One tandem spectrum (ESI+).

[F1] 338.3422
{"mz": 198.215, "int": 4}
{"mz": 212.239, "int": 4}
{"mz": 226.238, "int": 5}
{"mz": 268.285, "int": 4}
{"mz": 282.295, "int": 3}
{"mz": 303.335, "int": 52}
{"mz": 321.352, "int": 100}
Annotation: Tentative composition C22H44NO+. A better scan would help confirm this. Much of the strong signal is not assigned to this ion. Elutes at 14.0 min.

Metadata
Mass spectrometer: LTQ Velos ETD
Study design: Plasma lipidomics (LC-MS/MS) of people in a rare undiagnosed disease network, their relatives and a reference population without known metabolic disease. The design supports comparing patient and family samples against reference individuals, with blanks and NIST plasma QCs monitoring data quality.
Run type: pooled QC
Method: LC-MS/MS lipidomics positive mode
Study: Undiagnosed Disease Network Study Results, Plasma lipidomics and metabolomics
